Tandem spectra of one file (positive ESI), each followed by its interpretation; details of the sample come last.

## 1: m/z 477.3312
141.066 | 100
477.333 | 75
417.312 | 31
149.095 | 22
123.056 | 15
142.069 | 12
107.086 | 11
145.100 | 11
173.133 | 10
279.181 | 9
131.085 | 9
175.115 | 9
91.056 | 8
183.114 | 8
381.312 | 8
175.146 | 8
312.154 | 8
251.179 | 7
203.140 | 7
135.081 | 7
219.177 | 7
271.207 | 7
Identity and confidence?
Ion formula probably C27H45N2O5+. A better scan would help confirm this. Estimated probability 0.80. It comes off at 462 s.
Peak assignments: 91.056 C7H7+; 107.086 C8H11+; 123.056 C6H7N2O+; 131.085 C10H11+; 135.081 C9H11O+; 141.066 C6H9N2O2+; 145.100 C11H13+; 149.095 C10H13O+; 173.133 C13H17+; 183.114 C9H15N2O2+; 203.140 C9H19N2O3+; 251.179 C19H23+; 271.207 C19H27O+; 381.312 C22H41N2O3+ (C5H4O2 lost); 417.312 C25H41N2O3+ (C2H4O2 lost); 477.333 C27H45N2O5+ (precursor)

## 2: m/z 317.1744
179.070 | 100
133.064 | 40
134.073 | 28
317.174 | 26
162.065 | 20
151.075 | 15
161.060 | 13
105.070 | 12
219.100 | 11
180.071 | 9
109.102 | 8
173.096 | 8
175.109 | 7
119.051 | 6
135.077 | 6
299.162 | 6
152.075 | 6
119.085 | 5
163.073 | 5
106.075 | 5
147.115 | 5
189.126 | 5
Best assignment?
C19H25O4+; most likely C19H24O4 as [M+H]+. No structure assigned. Estimated probability 0.71. It comes off at 465 s.
Peak assignments: 105.070 C8H9+; 109.102 C8H13+; 119.085 C9H11+; 133.064 C9H9O+; 151.075 C9H11O2+; 161.060 C10H9O2+; 173.096 C12H13O+; 179.070 C10H11O3+; 189.126 C13H17O+; 219.100 C13H15O3+ (C6H10O lost); 299.162 C19H23O3+ (H2O lost); 317.174 C19H25O4+ (precursor)

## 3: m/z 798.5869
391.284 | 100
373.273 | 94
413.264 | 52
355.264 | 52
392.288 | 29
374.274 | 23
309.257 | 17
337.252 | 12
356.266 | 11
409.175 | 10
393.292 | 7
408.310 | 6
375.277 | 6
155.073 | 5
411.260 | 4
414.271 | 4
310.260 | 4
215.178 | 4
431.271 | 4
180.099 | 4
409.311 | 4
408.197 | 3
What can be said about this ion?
Ion formula probably C48H80NO8+. This ion alone may not settle the call. Estimated probability 0.83. It comes off at 475 s.
Peak assignments: 215.178 C16H23+; 309.257 C23H33+; 337.252 C24H33O+; 355.264 C24H35O2+; 373.273 C24H37O3+; 391.284 C24H39O4+; 408.310 C24H42NO4+

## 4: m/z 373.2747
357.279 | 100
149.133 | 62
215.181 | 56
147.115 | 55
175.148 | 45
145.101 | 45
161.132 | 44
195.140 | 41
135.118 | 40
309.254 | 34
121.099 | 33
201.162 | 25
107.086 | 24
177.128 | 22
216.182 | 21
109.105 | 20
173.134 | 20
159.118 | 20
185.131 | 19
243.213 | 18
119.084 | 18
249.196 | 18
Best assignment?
The ion is C24H37O3+. It comes off at 476 s.

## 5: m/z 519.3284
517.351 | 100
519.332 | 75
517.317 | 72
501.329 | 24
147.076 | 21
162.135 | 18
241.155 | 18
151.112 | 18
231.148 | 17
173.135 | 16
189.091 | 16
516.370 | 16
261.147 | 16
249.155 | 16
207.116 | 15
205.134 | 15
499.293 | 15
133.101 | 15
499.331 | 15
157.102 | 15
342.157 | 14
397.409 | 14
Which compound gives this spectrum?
Small ions: 157.102 C12H13+. It comes off at 479 s.

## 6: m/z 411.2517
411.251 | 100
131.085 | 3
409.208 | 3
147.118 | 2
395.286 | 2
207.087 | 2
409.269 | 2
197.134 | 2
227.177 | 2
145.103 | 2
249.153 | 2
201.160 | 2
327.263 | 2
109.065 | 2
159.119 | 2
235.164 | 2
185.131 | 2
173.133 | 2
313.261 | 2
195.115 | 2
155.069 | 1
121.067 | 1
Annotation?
Ion formula probably C24H36NaO4+. A better scan would help confirm this. It comes off at 481 s.

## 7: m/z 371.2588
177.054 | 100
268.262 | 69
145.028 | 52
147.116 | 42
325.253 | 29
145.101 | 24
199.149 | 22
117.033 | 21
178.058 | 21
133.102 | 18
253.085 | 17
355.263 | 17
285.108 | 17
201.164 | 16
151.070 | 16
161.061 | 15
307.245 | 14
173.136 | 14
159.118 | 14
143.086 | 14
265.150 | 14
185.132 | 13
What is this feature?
Ion formula probably C24H35O3+. A better scan would help confirm this. Estimated probability 0.88. It comes off at 483 s.
Peak assignments: 117.033 C8H5O+; 133.102 C10H13+; 143.086 C11H11+; 145.028 C9H5O2+; 145.101 C11H13+; 147.116 C11H15+; 159.118 C12H15+; 161.061 C10H9O2+; 177.054 C10H9O3+; 185.132 C14H17+; 199.149 C15H19+; 201.164 C15H21+; 325.253 C23H33O+ (CH2O2 lost)

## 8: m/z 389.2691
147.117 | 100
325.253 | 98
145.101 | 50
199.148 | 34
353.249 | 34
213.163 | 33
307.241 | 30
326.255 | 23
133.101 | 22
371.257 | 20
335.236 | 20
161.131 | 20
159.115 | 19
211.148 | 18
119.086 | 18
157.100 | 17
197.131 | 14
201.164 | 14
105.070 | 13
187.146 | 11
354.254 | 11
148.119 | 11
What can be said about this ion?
[M+H]+ of C24H36O4; best candidate, uncertain: 3,12-Diketocholanic acid, CC(CCC(=O)O)C1CCC2C3CCC4CC(=O)CCC4(C)C3CC(=O)C12C. Estimated probability 0.69. It comes off at 483 s.
Structure candidates for C24H36O4 [M+H]+, most likely first: 3,12-Diketocholanic acid, CC(CCC(=O)O)C1CCC2C3CCC4CC(=O)CCC4(C)C3CC(=O)C12C, p=0.69; 7,12-Dioxo-5beta-cholan-24-oic acid, CC(CCC(=O)O)C1CCC2C3C(=O)CC4CCCCC4(C)C3CC(=O)C12C, p=0.03; other, p=0.28
Peak assignments: 105.070 C8H9+; 119.086 C9H11+; 133.101 C10H13+; 145.101 C11H13+; 147.117 C11H15+; 157.100 C12H13+; 159.115 C12H15+; 197.131 C15H17+; 199.148 C15H19+; 201.164 C15H21+; 211.148 C16H19+; 213.163 C16H21+; 307.241 C23H31+ (CH6O4 lost); 325.253 C23H33O+ (CH2O2 + H2O lost); 335.236 C24H31O+ (3 H2O lost); 353.249 C24H33O2+ (2 H2O lost); 371.257 C24H35O3+ (H2O lost)

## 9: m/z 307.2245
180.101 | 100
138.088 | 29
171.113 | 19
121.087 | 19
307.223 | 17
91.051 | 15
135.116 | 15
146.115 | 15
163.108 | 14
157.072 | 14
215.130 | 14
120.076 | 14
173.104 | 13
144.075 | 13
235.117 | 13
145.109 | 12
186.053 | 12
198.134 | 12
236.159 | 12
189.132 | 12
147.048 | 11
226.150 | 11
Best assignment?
The ion is C17H32NaO3+. This ion alone may not settle the call. Much of the strong signal is not assigned to this ion. It comes off at 484 s.

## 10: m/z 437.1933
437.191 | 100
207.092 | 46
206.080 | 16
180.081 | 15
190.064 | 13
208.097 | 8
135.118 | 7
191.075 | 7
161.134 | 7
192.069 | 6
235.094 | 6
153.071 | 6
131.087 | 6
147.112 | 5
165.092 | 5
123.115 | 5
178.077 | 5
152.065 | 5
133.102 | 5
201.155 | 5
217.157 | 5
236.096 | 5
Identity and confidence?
Ion formula probably C24H30NaO6+. A better scan would help confirm this. It comes off at 486 s.

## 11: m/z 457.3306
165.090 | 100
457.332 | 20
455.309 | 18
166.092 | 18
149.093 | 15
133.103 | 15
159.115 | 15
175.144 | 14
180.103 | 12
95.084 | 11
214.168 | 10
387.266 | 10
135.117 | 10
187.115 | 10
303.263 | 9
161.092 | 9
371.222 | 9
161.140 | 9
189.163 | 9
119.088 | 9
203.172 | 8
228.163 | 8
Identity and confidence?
Ion formula probably C29H45O4+. A better scan would help confirm this. Estimated probability 0.76. It comes off at 486 s.
Peak assignments: 95.084 C7H11+; 135.117 C10H15+; 165.090 C10H13O2+; 189.163 C14H21+; 371.222 C23H31O4+ (C6H14 lost); 387.266 C28H35O+ (CH10O3 lost); 457.332 C29H45O4+ (precursor)

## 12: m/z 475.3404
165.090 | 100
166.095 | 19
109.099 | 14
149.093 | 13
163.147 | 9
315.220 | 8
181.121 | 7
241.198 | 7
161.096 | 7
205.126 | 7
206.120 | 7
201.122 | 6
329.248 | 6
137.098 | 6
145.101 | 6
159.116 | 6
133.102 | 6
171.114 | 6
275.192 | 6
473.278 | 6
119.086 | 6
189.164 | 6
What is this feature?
Ion formula probably C29H47O5+. This ion alone may not settle the call. Estimated probability 0.62. It comes off at 488 s.
Peak assignments: 119.086 C9H11+; 133.102 C10H13+; 145.101 C11H13+; 159.116 C12H15+; 161.096 C11H13O+; 163.147 C12H19+; 165.090 C10H13O2+; 181.121 C11H17O2+; 189.164 C14H21+; 329.248 C22H33O2+

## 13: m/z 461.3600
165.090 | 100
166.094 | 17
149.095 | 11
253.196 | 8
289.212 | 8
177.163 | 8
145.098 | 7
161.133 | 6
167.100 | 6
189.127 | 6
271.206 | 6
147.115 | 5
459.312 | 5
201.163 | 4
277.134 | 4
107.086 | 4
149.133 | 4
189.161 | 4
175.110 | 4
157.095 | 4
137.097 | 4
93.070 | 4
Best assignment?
Ion formula probably C29H49O4+. A better scan would help confirm this. Estimated probability 0.79. It comes off at 493 s.
Peak assignments: 149.095 C10H13O+; 161.133 C12H17+; 165.090 C10H13O2+; 177.163 C13H21+; 189.127 C13H17O+; 201.163 C15H21+; 253.196 C19H25+; 271.206 C19H27O+

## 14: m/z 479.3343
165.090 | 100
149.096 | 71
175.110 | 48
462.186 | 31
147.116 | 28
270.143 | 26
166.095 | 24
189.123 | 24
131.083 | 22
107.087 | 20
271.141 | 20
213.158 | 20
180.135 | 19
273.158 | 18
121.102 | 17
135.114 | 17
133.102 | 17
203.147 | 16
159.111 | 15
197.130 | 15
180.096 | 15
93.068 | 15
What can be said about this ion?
Ion formula probably C28H47O6+. A better scan would help confirm this. Much of the strong signal is not assigned to this ion. It comes off at 496 s.

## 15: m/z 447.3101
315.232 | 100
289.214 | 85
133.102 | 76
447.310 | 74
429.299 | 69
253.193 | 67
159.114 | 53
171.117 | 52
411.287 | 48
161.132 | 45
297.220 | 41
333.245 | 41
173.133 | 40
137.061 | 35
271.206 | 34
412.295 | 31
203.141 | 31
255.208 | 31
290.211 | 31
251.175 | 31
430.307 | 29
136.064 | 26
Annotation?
C27H43O5+; most likely C27H42O5 as [M+H]+. No structure assigned. Estimated probability 0.86. It comes off at 497 s.
Structure candidates for C27H42O5 [M+H]+, most likely first: CC1CCC2(OC1)OC1CC3C4CCC5CC(O)C(O)CC5(C)C4CC(=O)C3(C)C1C2C, p=0.25; CC1CCC2(OC1)OC1CC3C4CCC5CC(O)CCC5(C)C4CC(=O)C3(C)C1(O)C2C, p=0.12; CC1CCC2(OC1)OC1(O)CC3C4CCC5CC(O)CCC5(C)C4CC(=O)C3(C)C1C2C, p=0.04; other, p=0.59
Peak assignments: 133.102 C10H13+; 137.061 C8H9O2+; 161.132 C12H17+; 171.117 C13H15+; 173.133 C13H17+; 203.141 C14H19O+; 253.193 C19H25+; 271.206 C19H27O+; 289.214 C19H29O2+; 297.220 C21H29O+; 315.232 C21H31O2+; 411.287 C27H39O3+ (2 H2O lost); 429.299 C27H41O4+ (H2O lost); 447.310 C27H43O5+ (precursor)

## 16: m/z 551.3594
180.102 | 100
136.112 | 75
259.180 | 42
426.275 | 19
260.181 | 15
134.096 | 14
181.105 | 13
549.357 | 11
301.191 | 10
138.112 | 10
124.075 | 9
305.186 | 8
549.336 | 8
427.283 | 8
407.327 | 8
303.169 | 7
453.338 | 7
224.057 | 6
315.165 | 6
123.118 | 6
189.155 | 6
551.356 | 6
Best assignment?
Small ions: 136.112 C9H14N+, 123.118 C9H15+. It comes off at 501 s.

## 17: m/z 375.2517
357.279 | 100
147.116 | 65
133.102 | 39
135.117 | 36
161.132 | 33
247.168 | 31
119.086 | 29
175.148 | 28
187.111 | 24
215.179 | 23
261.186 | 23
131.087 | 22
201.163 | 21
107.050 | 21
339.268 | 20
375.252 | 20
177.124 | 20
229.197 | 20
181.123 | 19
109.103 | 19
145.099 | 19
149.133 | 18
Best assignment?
Ion formula probably C23H35O4+. Estimated probability 0.78. It comes off at 502 s.
Peak assignments: 107.050 C7H7O+; 119.086 C9H11+; 131.087 C10H11+; 133.102 C10H13+; 135.117 C10H15+; 147.116 C11H15+; 149.133 C11H17+; 161.132 C12H17+; 175.148 C13H19+; 181.123 C11H17O2+; 187.111 C13H15O+; 201.163 C15H21+; 215.179 C16H23+; 247.168 C16H23O2+; 261.186 C17H25O2+; 375.252 C23H35O4+ (precursor)

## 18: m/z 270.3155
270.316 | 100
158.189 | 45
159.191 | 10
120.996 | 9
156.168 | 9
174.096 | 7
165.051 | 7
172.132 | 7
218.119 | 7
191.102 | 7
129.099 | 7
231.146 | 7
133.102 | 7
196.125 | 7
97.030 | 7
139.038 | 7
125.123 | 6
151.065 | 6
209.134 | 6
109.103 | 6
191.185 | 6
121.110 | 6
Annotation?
Ion formula probably C18H40N+. It comes off at 503 s.

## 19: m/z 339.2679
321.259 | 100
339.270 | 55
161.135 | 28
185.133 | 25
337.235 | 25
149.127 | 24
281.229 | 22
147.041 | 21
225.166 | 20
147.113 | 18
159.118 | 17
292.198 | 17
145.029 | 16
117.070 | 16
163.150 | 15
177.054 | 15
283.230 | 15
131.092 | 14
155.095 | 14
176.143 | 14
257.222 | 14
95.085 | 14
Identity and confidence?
Ion formula probably C24H35O+. Much of the strong signal is not assigned to this ion. It comes off at 506 s.

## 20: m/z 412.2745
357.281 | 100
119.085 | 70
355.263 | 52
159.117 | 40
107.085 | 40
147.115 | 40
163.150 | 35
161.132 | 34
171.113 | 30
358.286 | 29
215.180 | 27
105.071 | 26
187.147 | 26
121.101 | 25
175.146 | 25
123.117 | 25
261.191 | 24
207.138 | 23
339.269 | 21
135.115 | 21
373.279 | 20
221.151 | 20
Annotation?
Small ions: 159.117 C12H15+, 123.117 C9H15+, 121.101 C9H13+, 105.071 C8H9+. It comes off at 507 s.

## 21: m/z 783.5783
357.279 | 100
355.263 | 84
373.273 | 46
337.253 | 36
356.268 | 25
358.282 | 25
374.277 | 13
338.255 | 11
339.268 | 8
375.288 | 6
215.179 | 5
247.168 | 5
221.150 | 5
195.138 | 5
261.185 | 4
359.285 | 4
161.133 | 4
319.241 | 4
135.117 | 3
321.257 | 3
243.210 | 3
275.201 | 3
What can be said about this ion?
[M+H]+ of C48H78O8; a weak lead is CC(CCC(=O)O)C1CCC2C3C(O)CC4CC(OC(=O)CCC(C)C5CCC6C7C(O)CC8CC(O)CCC8(C)C7CC(O)C56C)CCC4(C)C3CCC12C or something close to it. Estimated probability 0.52. It comes off at 509 s.
Structure candidates for C48H78O8 [M+H]+, most likely first: CC(CCC(=O)O)C1CCC2C3C(O)CC4CC(OC(=O)CCC(C)C5CCC6C7C(O)CC8CC(O)CCC8(C)C7CC(O)C56C)CCC4(C)C3CCC12C, p=0.21; CC(CCC(=O)OC1CCC2(C)C(C1)CC(O)C1C2CC(O)C2(C)C(C(C)CCC(=O)O)CCC12)C1CCC2C3CCC4CC(O)CCC4(C)C3CC(O)C12C, p=0.10; CC(CCC(=O)OC1CCC2(C)C(C1)CC(O)C1C2CC(O)C2(C)C(C(C)CCC(=O)O)CCC12)C1CCC2C3C(O)CC4CC(O)CCC4(C)C3CCC12C, p=0.07; other, p=0.62
Peak assignments: 195.138 C12H19O2+; 215.179 C16H23+; 247.168 C16H23O2+; 337.253 C24H33O+; 339.268 C24H35O+; 355.263 C24H35O2+; 357.279 C24H37O2+; 373.273 C24H37O3+; 375.288 C24H39O3+

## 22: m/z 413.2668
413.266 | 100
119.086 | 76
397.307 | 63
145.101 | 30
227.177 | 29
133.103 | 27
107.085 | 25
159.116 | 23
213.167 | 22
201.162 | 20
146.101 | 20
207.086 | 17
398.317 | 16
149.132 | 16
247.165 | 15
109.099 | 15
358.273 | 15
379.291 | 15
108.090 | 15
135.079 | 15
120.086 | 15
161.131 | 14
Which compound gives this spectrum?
Ion formula probably C24H38NaO4+. It comes off at 510 s.

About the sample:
The study covers: Homo sapiens, Rattus norvegicus
Instrument: maXis
Preparation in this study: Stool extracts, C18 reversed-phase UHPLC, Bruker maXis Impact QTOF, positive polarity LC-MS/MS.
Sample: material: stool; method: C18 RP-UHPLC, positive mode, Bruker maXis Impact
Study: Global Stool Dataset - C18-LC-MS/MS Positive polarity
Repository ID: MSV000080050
